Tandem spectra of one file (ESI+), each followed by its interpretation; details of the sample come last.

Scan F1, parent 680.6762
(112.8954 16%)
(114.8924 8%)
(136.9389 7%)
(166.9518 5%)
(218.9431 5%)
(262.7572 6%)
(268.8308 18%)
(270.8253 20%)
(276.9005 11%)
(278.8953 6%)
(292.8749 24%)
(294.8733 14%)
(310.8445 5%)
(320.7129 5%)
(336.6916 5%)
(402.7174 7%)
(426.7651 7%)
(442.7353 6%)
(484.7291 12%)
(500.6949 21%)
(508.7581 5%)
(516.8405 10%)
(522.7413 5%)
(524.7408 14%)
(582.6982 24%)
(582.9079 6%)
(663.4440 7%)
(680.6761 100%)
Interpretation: Likely inorganic or metal-containing ion. Confidence 0.65. It comes off at 0.4 min.

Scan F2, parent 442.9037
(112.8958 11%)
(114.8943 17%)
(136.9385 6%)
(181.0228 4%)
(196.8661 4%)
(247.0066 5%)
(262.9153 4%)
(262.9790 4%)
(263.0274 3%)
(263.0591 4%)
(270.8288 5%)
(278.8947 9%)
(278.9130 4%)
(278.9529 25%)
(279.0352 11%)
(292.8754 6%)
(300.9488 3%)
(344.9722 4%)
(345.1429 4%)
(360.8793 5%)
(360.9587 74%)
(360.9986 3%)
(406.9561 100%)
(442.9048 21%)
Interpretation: Likely inorganic or metal-containing ion. Confidence 0.65. It comes off at 0.4 min.

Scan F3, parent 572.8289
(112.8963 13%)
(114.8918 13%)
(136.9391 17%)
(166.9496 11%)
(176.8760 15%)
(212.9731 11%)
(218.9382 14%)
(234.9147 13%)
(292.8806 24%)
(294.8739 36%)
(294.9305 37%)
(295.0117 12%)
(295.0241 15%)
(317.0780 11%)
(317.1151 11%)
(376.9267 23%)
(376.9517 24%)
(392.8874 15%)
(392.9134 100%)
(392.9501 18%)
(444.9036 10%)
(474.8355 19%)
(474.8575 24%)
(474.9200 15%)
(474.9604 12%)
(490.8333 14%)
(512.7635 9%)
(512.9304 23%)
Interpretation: Likely inorganic or metal-containing ion. Confidence 0.65. It comes off at 0.4 min.

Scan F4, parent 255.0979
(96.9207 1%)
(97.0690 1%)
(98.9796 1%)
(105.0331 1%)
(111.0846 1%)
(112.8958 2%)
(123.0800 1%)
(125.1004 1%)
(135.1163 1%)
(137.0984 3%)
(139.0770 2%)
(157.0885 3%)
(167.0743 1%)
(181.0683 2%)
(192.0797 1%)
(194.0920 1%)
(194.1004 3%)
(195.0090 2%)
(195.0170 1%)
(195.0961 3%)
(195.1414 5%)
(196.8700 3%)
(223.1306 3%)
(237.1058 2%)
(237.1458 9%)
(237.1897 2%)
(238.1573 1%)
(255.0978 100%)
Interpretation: Fragments with one fitting formula: 135.1163 C10H15+. No confident formula. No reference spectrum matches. It comes off at 0.5 min.

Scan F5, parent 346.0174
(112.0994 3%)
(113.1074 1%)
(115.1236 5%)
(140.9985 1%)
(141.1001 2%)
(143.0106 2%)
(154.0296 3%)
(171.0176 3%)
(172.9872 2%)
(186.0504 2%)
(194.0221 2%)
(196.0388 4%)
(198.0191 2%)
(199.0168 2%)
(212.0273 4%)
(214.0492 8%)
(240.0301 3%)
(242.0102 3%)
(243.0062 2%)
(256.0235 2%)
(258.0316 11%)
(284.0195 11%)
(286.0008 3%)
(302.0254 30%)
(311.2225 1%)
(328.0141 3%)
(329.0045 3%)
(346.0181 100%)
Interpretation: Likely metal adduct ion. Confidence 0.65. It comes off at 0.5 min.

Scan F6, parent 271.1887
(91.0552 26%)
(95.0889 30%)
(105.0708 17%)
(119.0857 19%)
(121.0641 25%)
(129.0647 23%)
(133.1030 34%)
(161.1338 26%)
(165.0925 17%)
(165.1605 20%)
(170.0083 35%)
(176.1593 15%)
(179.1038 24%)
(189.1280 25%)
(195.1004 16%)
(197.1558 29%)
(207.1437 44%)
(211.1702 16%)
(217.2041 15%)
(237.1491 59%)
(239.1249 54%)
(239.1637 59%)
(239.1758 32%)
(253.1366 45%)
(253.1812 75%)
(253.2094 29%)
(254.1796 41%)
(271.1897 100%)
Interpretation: No confident formula. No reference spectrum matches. It comes off at 0.6 min.

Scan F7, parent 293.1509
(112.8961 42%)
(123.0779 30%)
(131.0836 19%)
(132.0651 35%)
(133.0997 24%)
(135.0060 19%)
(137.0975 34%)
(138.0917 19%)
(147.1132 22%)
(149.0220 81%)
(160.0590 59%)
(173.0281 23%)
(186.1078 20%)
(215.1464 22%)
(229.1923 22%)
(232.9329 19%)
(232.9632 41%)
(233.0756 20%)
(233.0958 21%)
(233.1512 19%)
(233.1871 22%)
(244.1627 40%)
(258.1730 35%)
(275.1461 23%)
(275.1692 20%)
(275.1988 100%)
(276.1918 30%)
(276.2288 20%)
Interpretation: Fragments with one fitting formula: 138.0917 C8H12NO+, 132.0651 C5H10NO3+. No confident formula. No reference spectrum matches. It comes off at 0.6 min.

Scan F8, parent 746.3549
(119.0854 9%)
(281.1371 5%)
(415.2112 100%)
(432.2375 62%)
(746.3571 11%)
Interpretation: Fragments with one fitting formula: 119.0854 C9H11+. Tentative formulas, best first: C42H52NO11+ (100% of fragment height). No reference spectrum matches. It comes off at 0.7 min.

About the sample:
Study design: Huh-7 (HuH-7 Lok) hepatoma cells with stable overexpression or shRNA knockdown of NAFLD-associated genes (GCKR, PPP1R3B, TM6SF2) were lipid-starved and loaded with oleic acid. Untargeted lipidomics compares each modified line with its vector or non-targeting control.
Sample: method: positive mode QTOF lipidomics; run type: pooled QC
Dataset: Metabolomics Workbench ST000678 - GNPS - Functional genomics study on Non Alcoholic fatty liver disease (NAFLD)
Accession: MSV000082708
